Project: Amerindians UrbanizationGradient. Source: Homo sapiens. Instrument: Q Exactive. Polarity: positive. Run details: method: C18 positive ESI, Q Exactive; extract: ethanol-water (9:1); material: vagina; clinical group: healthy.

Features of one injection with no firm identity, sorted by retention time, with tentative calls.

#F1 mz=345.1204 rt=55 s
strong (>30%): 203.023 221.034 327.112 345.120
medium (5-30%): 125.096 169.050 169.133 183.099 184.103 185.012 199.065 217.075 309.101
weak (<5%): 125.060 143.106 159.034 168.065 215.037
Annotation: Losses from the precursor: H2O to 327.112, 2 H2O to 309.101. Formula: undetermined. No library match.

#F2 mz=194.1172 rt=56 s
strong (>30%): 118.046 135.044 [C8H7O2+ (loss of C3H9N)] 194.118 [C11H16NO2+ (precursor)]
medium (5-30%): 58.066 [C3H8N+ (loss of C8H8O2)] 93.070 [C7H9+ (loss of C4H7NO2)] 95.049 [C6H7O+ (loss of C5H9NO)] 107.049 [C7H7O+ (loss of C4H9NO)] 107.085 [C8H11+ (loss of C3H5NO2)] 109.041 109.959 120.044 [C7H6NO+ (loss of C4H10O)] 127.052 133.101 135.080 [C9H11O+ (loss of C2H5NO)] 153.054 159.068 170.973 176.107 [C11H14NO+ (loss of H2O)]
Annotation: C11H16NO2+; most likely C11H15NO2 as [M+H]+. No structure assigned.

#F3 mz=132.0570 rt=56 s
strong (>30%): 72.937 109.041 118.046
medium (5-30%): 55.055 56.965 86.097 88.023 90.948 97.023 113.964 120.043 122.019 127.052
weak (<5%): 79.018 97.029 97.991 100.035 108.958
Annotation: By mass alone: 55.055 C4H7+. Formula: undetermined. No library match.

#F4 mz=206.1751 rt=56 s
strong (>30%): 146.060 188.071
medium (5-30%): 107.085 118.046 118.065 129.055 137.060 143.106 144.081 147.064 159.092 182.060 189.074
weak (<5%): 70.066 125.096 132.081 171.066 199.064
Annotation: Tentative composition C10H24NO3+. Much of the strong signal is not assigned to this ion.

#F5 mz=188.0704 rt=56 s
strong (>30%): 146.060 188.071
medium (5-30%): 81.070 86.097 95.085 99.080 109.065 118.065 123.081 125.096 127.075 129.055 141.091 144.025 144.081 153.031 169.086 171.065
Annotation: The ion is C11H10NO2+.

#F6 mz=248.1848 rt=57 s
strong (>30%): 86.097 132.102 201.123
medium (5-30%): 70.029 74.024 83.049 [C5H7O+ (loss of C7H19NO3)] 85.065 [C5H9O+ (loss of C7H17NO3)] 87.100 88.039 107.049 [C7H7O+ (loss of C5H19NO3)] 130.050 155.118 167.107 [C10H15O2+ (loss of C2H11NO2)] 195.102 202.127 203.023 213.112 221.069
Annotation: The ion is C12H26NO4+. This scan alone may not settle the call.

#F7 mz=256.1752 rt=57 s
strong (>30%): 89.060 [C4H9O2+ (loss of C6H17NO4)] 133.086 175.123 239.149 [C10H23O6+ (loss of NH3)]
medium (5-30%): 84.081 97.065 [C6H9O+ (loss of C4H17NO5)] 134.097 148.112 149.117 150.092 151.087 167.118 168.113 176.127 177.113 [C8H17O4+ (loss of C2H9NO2)] 209.129 210.124 215.038
Annotation: [M+NH4]+ of C10H22O6; best candidate, uncertain: pentaethylene glycol, OCCOCCOCCOCCOCCO.
Ranked candidates for C10H22O6 [M+NH4]+: pentaethylene glycol, OCCOCCOCCOCCOCCO: 0.56; not listed: 0.44

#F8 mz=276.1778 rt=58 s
strong (>30%): 85.029 [C4H5O2+ (loss of C9H21NO3)] 276.181 [C13H26NO5+ (precursor)]
medium (5-30%): 60.081 [C3H10N+] 69.070 [C5H9+] 97.065 [C6H9O+ (loss of C7H17NO4)] 103.039 [C4H7O3+ (loss of C9H19NO2)] 115.075 [C6H11O2+ (loss of C7H15NO3)] 128.071 [C6H10NO2+ (loss of C7H16O3)] 137.059 [C8H9O2+ (loss of C5H17NO3)] 144.102 [C7H14NO2+ (loss of C6H12O3)] 145.050 [C6H9O4+ (loss of C7H17NO)] 196.097 [C10H14NO3+ (loss of C3H12O2)] 223.097 231.081 241.107 259.115
weak (<5%): 107.086 [C8H11+ (loss of C5H15NO5)] 217.106 [C10H17O5+ (loss of C3H9N)]
Annotation: Tentatively the lipid CAR 6:0;O (C13H25NO5, [M+H]+).

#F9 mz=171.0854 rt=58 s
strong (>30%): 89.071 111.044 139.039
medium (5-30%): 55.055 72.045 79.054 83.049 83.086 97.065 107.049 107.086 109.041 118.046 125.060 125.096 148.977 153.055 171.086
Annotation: By mass alone: 107.086 C8H11+, 89.071 C3H9N2O+, 83.086 C6H11+, 79.054 C6H7+, 72.045 C3H6NO+, 55.055 C4H7+. Formula: undetermined. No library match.

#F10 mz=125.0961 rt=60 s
strong (>30%): 55.055 [C4H7+ (loss of C4H6O)] 83.049 [C5H7O+ (loss of C3H6)] 84.960 107.086 [C8H11+ (loss of H2O)] 125.096
medium (5-30%): 55.018 [C3H3O+ (loss of C5H10)] 56.965 69.034 [C4H5O+ (loss of C4H8)] 69.070 [C5H9+ (loss of C3H4O)] 79.054 [C6H7+ (loss of C2H6O)] 81.070 [C6H9+ (loss of C2H4O)] 83.086 [C6H11+ (loss of C2H2O)] 91.054 [C7H7+ (loss of CH6O)] 97.065 [C6H9O+ (loss of C2H4)] 97.101 [C7H13+ (loss of CO)] 102.970 105.070 109.065 [C7H9O+ (loss of CH4)]
Annotation: C8H13O+; most likely C8H12O as [M+H]+. No structure assigned.
Ranked candidates for C8H12O [M+H]+: 3,5-Dimethyl-2-cyclohexen-1-one, CC1=CC(=O)CC(C)C1: 0.04; 3,4-dimethylcyclohex-2-en-1-one, CC1=CC(=O)CCC1C: 0.04; 2,5-dimethylcyclohex-2-en-1-one, CC1=CCC(C)CC1=O: 0.04; not listed: 0.88

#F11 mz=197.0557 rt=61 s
strong (>30%): 121.029 [C7H5O2+ (loss of CH4N2O2)] 140.034 [C6H6NO3+ (loss of C2H3NO)] 151.050 [C7H7N2O2+ (loss of CH2O2)]
medium (5-30%): 112.039 [C5H6NO2+ (loss of C3H3NO2)] 150.008
weak (<5%): 56.966 93.070 95.049 109.065 122.032 134.097 137.060 141.038 151.087 168.018 179.046 [C8H7N2O3+ (loss of H2O)] 179.067 179.083
Annotation: [M+H]+ of C8H8N2O4; best candidate, uncertain: 2-[(3-hydroxypyridine-2-carbonyl)amino]acetic acid, O=C(O)CNC(=O)c1ncccc1O.
Ranked candidates for C8H8N2O4 [M+H]+: 2-[(3-hydroxypyridine-2-carbonyl)amino]acetic acid, O=C(O)CNC(=O)c1ncccc1O: 0.57; not listed: 0.43

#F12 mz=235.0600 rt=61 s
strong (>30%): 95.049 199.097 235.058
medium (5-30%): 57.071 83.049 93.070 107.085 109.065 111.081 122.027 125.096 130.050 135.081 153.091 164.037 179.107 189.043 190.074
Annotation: By mass alone: 130.050 C5H8NO3+, 93.070 C7H9+, 57.071 C4H9+. Formula: undetermined. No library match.

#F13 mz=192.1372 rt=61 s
strong (>30%): 128.107 [C7H14NO+ (loss of C5H4)] 192.138 [C12H18NO+ (precursor)]
medium (5-30%): 57.070 [C4H9+ (loss of C8H9NO)] 98.060 [C5H8NO+ (loss of C7H10)] 104.053 107.960 108.048 118.046 119.049 [C8H7O+ (loss of C4H11N)] 133.065 [C9H9O+ (loss of C3H9N)] 133.101 144.066 150.058
weak (<5%): 56.965 95.049 105.070 [C8H9+ (loss of C4H9NO)] 129.110 133.032
Annotation: Tentative composition C12H18NO+.
Ranked candidates for C12H17NO [M+H]+: DEET, CCN(CC)C(=O)c1cccc(C)c1: 0.10; not listed: 0.90

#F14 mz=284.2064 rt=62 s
strong (>30%): 89.060 [C4H9O2+ (loss of C8H21NO4)] 133.086 239.149 [C10H23O6+ (loss of C2H7N)]
medium (5-30%): 114.066 151.097 [C6H15O4+ (loss of C6H15NO2)] 164.071 177.112 194.027 196.046 215.060 242.051 243.054 267.158
weak (<5%): 95.086 [C7H11+ (loss of C5H19NO6)] 99.044 195.122 [C8H19O5+ (loss of C4H11NO)] 225.025 267.123
Annotation: [M+NH4]+ of C12H26O6; best candidate, uncertain: 3,6,9,12,15-Pentaoxaheptadecan-1-ol, CCOCCOCCOCCOCCOCCO.
Ranked candidates for C12H26O6 [M+NH4]+: 3,6,9,12,15-Pentaoxaheptadecan-1-ol, CCOCCOCCOCCOCCOCCO: 0.52; not listed: 0.48

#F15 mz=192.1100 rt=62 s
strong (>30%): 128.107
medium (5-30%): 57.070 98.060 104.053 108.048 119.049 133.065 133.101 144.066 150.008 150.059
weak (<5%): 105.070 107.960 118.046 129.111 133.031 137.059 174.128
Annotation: Tentative composition C12H15O2+. The selected precursor is its M+1 isotope peak.

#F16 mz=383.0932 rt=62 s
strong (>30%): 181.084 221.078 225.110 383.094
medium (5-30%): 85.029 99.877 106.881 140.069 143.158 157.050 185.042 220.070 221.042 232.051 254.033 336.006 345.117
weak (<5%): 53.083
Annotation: The ion is C15H20NaO10+. This scan alone may not settle the call.

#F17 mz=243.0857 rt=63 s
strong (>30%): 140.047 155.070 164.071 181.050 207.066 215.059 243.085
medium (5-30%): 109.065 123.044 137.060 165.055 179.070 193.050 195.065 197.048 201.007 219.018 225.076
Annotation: Losses from the precursor: H2O to 225.076, 2 H2O to 207.066, CH2O2 + H2O to 179.070. Formula: undetermined. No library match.

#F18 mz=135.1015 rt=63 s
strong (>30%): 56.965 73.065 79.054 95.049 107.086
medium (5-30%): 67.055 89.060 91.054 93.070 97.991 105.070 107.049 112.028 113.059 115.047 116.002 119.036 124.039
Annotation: [M+H]+ of C6H14O3; best candidate, uncertain: 2-(2-Ethoxyethoxy)ethanol, CCOCCOCCO.

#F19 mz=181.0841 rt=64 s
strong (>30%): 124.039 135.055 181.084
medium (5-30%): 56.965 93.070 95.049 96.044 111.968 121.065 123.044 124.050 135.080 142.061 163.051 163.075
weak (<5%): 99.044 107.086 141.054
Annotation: Tentative composition C8H14NaO3+. This spectrum alone may not be enough to confirm it. Much of the strong signal is not assigned to this ion.

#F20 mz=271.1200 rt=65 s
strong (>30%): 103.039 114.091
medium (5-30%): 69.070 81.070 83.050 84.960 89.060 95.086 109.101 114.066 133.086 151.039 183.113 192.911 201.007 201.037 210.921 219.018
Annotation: By mass alone: 109.101 C8H13+, 95.086 C7H11+, 89.060 C4H9O2+, 81.070 C6H9+, 69.070 C5H9+. Formula: undetermined. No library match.

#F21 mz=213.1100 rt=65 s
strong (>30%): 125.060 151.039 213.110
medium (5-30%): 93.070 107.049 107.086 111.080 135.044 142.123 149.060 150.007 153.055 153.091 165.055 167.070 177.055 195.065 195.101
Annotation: Losses from the precursor: H2O to 195.101. Formula: undetermined. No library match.

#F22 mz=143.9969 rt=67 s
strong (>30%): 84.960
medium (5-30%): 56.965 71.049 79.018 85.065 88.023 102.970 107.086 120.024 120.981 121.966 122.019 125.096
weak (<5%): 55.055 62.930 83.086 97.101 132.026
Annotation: Reads as inorganic or metal-containing ion.

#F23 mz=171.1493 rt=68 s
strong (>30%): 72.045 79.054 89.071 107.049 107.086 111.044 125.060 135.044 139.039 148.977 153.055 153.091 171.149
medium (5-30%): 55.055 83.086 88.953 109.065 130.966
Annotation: Tentative composition C9H19N2O+.

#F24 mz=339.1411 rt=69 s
strong (>30%): 163.039 [C9H7O3+ (loss of C6H17NaO4)] 181.084 [C8H14NaO3+ (loss of C7H10O4)] 339.142 [C15H24NaO7+ (precursor)]
medium (5-30%): 127.075 [C7H11O2+] 162.055 164.071
weak (<5%): 182.087 321.132
Annotation: Tentative composition C15H24NaO7+. Another ion of the same compound would help confirm this.

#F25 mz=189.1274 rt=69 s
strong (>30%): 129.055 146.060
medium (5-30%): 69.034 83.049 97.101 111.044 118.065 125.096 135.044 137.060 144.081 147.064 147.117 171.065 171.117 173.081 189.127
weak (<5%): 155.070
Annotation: The ion is C13H17O+. This scan alone may not settle the call. Much of the strong signal is not assigned to this ion.
